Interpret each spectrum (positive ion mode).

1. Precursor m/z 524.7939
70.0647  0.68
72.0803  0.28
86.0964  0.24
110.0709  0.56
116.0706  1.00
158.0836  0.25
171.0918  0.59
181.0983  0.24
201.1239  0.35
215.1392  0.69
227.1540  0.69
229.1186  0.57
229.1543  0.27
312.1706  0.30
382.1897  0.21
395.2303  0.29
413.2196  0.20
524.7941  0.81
Small ions: 171.0918 C11H11N2+, 116.0706 C5H10NO2+, 110.0709 C5H8N3+, 86.0964 C5H12N+, 72.0803 C4H10N+, 70.0647 C4H8N+. Eluted at 5.9 min.

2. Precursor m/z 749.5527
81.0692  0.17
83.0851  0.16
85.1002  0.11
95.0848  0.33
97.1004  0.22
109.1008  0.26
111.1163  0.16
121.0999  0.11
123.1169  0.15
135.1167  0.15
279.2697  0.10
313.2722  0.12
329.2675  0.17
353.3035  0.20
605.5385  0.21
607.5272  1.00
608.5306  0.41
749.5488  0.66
Tentative composition C40H79NO9P+. The selected precursor is its M+1 isotope peak. (p = 0.52). Eluted at 18.1 min.

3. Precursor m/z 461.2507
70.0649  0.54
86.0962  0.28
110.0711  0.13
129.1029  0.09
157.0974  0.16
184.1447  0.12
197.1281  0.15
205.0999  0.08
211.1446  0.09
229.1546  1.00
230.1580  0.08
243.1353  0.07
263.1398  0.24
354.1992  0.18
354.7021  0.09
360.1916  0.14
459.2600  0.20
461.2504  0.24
Small ions: 129.1029 C6H13N2O+, 110.0711 C5H8N3+, 86.0962 C5H12N+, 70.0649 C4H8N+. Eluted at 3.2 min.

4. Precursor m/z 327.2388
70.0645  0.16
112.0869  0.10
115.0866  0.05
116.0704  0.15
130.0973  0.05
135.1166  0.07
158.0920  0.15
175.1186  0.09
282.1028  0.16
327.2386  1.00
Ion C16H31N4O3+, likely [M+H]+ of C16H30N4O3; structure open. (p = 0.96). Eluted at 5.8 min.
Peak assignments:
  70.0645 C4H8N+
  112.0869 C5H10N3+
  115.0866 C5H11N2O+
  116.0704 C5H10NO2+
  130.0973 C5H12N3O+
  135.1166 C10H15+
  158.0920 C6H12N3O2+
  175.1186 C6H15N4O2+
  327.2386 C16H31N4O3+ precursor

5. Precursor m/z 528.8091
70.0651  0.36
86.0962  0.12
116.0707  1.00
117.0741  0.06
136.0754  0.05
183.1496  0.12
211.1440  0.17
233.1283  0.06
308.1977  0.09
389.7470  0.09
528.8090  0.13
Small ions: 116.0707 C5H10NO2+, 86.0962 C5H12N+, 70.0651 C4H8N+. Eluted at 7.1 min.

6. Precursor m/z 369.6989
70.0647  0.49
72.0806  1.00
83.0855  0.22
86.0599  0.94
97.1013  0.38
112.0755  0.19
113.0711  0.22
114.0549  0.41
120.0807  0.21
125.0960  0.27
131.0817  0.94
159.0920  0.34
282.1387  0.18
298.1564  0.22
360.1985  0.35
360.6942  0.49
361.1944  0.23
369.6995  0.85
Small ions: 125.0960 C8H13O+, 114.0549 C5H8NO2+, 113.0711 C5H9N2O+, 97.1013 C7H13+, 86.0599 C4H8NO+, 83.0855 C6H11+, 72.0806 C4H10N+, 70.0647 C4H8N+. Eluted at 3.5 min.

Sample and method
Organism: Burkholderia
MS platform: impact
Medium: LB
Extract: solid-phase extraction
Time: 24 h
Study: Burkholderia trimethoprim LB
Repository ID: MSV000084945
